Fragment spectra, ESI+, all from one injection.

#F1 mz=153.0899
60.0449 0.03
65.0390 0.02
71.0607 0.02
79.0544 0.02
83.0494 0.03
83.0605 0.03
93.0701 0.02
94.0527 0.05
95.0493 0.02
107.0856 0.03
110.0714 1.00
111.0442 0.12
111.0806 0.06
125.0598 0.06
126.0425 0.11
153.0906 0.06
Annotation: Likely formula C9H12O2 ([M+H]+, ion C9H13O2+). RT = 14 s

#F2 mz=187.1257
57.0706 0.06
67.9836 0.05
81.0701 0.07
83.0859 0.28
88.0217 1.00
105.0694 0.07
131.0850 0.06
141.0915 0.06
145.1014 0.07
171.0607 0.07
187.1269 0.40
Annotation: Tentatively 3-cyclohexyl-1,1-dimethylthiourea, CN(C)C(=S)NC1CCCCC1 (C9H18N2S, [M+H]+). RT = 18 s.
Chance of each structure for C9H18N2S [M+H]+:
- 3-cyclohexyl-1,1-dimethylthiourea, CN(C)C(=S)NC1CCCCC1 (0.63)
- not listed (0.37)
Fragment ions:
- 57.0706 C4H9+
- 81.0701 C6H9+
- 83.0859 C6H11+
- 88.0217 C3H6NS+ (loss of C6H13N)
- 187.1269 precursor

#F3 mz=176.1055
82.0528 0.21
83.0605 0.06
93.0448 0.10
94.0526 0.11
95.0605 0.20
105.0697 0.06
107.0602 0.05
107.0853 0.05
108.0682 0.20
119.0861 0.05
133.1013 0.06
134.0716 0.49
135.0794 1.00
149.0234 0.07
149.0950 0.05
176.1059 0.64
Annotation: By mass alone: 107.0853 C8H11+, 105.0697 C8H9+. RT = 19 s

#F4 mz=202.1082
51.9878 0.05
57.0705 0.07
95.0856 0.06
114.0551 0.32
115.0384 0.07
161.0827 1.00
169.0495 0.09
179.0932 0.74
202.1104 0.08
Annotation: Ion formula C10H12N5+; adduct and structure open. Much of the strong signal is not assigned to this ion. RT = 20 s

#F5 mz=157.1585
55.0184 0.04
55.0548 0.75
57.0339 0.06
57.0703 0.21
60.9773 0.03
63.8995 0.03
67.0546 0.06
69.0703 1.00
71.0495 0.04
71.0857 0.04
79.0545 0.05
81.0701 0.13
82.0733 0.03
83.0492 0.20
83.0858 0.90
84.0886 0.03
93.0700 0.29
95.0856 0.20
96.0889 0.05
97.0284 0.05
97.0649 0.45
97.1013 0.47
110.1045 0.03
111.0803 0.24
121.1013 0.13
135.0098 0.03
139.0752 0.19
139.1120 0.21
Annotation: Likely formula C10H20O ([M+H]+, ion C10H21O+). RT = 22 s.
Fragment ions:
- 55.0548 C4H7+
- 57.0339 C3H5O+
- 57.0703 C4H9+
- 67.0546 C5H7+ (loss of C5H14O)
- 69.0703 C5H9+ (loss of C5H12O)
- 71.0495 C4H7O+ (loss of C6H14)
- 81.0701 C6H9+ (loss of C4H12O)
- 83.0858 C6H11+ (loss of C4H10O)
- 95.0856 C7H11+ (loss of C3H10O)
- 97.1013 C7H13+ (loss of C3H8O)

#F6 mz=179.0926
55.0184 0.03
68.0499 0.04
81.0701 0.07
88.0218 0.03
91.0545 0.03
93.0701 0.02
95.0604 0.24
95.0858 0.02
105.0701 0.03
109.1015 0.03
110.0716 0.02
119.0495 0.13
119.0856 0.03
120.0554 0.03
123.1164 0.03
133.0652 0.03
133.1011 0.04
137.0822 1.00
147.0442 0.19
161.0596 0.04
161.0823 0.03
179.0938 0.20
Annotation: Ion formula probably C8H11N4O+. This scan alone may not settle the call. RT = 23 s.
Fragment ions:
- 81.0701 C6H9+ (loss of C2H2N4O)
- 95.0604 C5H7N2+ (loss of C3H4N2O)
- 137.0822 C6H9N4+ (loss of C2H2O)
- 179.0938 precursor

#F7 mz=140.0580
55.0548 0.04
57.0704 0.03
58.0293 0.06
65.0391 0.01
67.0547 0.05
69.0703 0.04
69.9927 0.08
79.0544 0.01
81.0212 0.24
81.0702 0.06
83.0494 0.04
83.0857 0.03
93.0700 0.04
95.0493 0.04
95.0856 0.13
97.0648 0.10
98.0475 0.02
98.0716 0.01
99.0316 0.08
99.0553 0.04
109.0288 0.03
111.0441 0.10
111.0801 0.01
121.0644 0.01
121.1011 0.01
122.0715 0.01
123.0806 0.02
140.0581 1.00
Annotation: By mass alone: 99.0553 C4H7N2O+, 79.0544 C6H7+, 67.0547 C5H7+. RT = 25 s

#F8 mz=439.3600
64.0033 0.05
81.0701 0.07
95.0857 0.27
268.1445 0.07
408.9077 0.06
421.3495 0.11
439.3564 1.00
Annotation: Ion formula probably C30H47O2+. This scan alone may not settle the call. RT = 28 s.
Fragment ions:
- 81.0701 C6H9+
- 95.0857 C7H11+
- 421.3495 C30H45O+ (loss of H2O)
- 439.3564 precursor

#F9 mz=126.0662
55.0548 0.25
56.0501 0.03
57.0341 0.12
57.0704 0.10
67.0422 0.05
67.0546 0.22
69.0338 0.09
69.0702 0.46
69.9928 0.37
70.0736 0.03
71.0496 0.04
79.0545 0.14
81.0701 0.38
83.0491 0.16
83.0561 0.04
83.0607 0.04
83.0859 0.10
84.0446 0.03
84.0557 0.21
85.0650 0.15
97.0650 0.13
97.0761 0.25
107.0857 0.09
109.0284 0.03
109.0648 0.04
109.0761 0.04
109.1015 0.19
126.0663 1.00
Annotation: Ion formula C5H8N3O+; adduct and structure open. This scan alone may not settle the call. RT = 28 s

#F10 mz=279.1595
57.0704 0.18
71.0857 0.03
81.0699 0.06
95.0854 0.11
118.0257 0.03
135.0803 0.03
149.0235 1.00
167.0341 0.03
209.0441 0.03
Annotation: Likely formula C16H22O4 ([M+H]+, ion C16H23O4+). Likely class: Benzene and substituted derivatives. RT = 29 s.
Chance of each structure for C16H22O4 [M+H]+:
- Dibutyl phthalate, CCCCOC(=O)c1ccccc1C(=O)OCCCC (0.30)
- Diisobutyl phthalate, CC(C)COC(=O)c1ccccc1C(=O)OCC(C)C (0.07)
- MEHP, CCCCC(CC)COC(=O)c1ccccc1C(=O)O (0.05)
- not listed (0.58)
Fragment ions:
- 57.0704 C4H9+
- 81.0699 C6H9+
- 95.0854 C7H11+
- 149.0235 C8H5O3+

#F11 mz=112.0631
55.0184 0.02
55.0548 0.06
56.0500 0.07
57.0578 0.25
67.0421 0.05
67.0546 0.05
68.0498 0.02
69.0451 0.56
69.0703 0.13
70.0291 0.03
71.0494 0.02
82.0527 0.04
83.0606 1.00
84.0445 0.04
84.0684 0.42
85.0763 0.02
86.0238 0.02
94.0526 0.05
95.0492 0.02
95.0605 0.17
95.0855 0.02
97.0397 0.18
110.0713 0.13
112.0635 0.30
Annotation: Neutral losses: CO to 84.0684. By mass alone: 97.0397 C4H5N2O+, 95.0605 C5H7N2+, 83.0606 C4H7N2+, 69.0451 C3H5N2+, 56.0500 C3H6N+, 55.0548 C4H7+. RT = 31 s

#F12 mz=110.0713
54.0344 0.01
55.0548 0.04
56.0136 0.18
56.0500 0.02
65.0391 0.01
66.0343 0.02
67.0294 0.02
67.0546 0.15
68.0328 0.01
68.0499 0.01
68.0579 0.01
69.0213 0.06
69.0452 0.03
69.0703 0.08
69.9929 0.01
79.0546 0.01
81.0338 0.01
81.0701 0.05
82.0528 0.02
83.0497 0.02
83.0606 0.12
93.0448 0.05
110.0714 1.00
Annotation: Likely formula C5H7N3 ([M+H]+, ion C5H8N3+). RT = 31 s

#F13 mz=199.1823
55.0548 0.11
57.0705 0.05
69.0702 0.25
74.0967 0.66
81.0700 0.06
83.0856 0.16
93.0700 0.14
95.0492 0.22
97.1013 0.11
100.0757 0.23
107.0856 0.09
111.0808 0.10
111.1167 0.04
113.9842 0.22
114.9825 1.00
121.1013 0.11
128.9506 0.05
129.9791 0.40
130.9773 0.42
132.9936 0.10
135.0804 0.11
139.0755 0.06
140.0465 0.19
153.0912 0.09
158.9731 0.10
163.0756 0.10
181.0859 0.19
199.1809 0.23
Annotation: By mass alone: 97.1013 C7H13+, 83.0856 C6H11+, 81.0700 C6H9+, 74.0967 C4H12N+, 69.0702 C5H9+, 57.0705 C4H9+, 55.0548 C4H7+. RT = 32 s

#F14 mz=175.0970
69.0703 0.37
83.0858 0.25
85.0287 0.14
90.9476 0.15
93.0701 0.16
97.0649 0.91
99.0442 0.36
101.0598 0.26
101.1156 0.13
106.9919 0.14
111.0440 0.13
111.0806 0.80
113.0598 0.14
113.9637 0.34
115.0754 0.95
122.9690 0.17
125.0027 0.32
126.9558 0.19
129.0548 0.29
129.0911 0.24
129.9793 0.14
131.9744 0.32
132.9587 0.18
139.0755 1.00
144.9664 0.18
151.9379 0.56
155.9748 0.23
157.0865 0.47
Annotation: Likely formula C8H14O4 ([M+H]+, ion C8H15O4+). RT = 32 s.
Fragment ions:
- 69.0703 C5H9+
- 83.0858 C6H11+ (loss of C2H4O4)
- 85.0287 C4H5O2+ (loss of C4H10O2)
- 93.0701 C7H9+ (loss of CH6O4)
- 97.0649 C6H9O+ (loss of C2H6O3)
- 99.0442 C5H7O2+ (loss of C3H8O2)
- 101.0598 C5H9O2+ (loss of C3H6O2)
- 111.0440 C6H7O2+ (loss of C2H8O2)
- 111.0806 C7H11O+ (loss of CH2O2 + H2O)
- 113.0598 C6H9O2+ (loss of C2H6O2)
- 115.0754 C6H11O2+ (loss of C2H4O2)
- 129.0548 C6H9O3+ (loss of C2H6O)
- 129.0911 C7H13O2+ (loss of CH2O2)
- 139.0755 C8H11O2+ (loss of 2 H2O)
- 157.0865 C8H13O3+ (loss of H2O)

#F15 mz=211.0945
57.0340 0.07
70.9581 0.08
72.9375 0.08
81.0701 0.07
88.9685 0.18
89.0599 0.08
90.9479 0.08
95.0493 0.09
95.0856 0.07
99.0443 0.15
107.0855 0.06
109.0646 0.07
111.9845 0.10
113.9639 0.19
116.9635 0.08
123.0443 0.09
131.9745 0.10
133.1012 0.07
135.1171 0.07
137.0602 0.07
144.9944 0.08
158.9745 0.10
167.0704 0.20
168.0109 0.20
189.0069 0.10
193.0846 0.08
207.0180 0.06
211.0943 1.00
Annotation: Ion formula probably C9H16NaO4+. The call may need more than this one scan. RT = 34 s

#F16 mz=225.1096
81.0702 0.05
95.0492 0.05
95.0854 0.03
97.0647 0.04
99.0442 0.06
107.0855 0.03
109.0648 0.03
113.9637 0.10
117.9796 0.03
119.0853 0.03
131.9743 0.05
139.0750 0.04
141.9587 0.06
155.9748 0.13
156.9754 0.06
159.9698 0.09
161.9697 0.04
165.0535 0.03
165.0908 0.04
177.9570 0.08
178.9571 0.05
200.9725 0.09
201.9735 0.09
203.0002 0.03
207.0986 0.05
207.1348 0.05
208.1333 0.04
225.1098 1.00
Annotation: Neutral losses: H2O to 207.0986. By mass alone: 95.0854 C7H11+, 81.0702 C6H9+. RT = 34 s

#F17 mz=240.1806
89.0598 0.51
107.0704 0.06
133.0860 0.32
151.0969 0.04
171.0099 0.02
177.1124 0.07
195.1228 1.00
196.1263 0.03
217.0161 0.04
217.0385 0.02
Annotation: Likely 3,6,9,12-Tetraoxatetradecan-1-ol, CCOCCOCCOCCOCCO (C10H22O5, [M+NH4]+). RT = 34 s.
Chance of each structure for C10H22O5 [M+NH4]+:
- 3,6,9,12-Tetraoxatetradecan-1-ol, CCOCCOCCOCCOCCO (0.73)
- not listed (0.27)
Fragment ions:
- 89.0598 C4H9O2+
- 107.0704 C4H11O3+ (*OCCOCCO)
- 151.0969 C6H15O4+ (*OCCOCCOCCO)
- 177.1124 C8H17O4+ (loss of C2H9NO)
- 195.1228 C8H19O5+ (loss of C2H7N)

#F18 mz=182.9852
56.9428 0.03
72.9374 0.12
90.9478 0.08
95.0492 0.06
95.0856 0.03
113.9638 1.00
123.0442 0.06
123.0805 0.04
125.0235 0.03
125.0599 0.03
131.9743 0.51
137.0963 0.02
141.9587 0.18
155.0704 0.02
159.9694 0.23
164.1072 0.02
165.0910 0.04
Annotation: Likely inorganic or metal-containing ion. RT = 35 s

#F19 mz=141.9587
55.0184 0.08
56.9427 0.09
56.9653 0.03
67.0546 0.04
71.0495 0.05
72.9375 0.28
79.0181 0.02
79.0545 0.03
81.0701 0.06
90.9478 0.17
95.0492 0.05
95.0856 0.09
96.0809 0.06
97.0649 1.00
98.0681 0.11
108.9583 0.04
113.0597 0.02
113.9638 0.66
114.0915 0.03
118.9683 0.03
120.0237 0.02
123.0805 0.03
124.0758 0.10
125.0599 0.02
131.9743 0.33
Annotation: Likely iron adduct ion: FeC3H4NO2+. RT = 35 s

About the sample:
Organism: Homo sapiens
MS platform: Q Exactive
Study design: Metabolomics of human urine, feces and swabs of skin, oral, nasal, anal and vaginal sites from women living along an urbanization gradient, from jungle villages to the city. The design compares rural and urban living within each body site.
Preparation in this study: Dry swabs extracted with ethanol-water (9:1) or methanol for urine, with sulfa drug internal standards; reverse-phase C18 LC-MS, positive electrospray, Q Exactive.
Sample metadata: material: arm skin; extract: ethanol-water (9:1); clinical group: healthy; method: C18 positive ESI, Q Exactive
Project: Amerindians UrbanizationGradient
Tags: feces, urine, skin, urban
Repository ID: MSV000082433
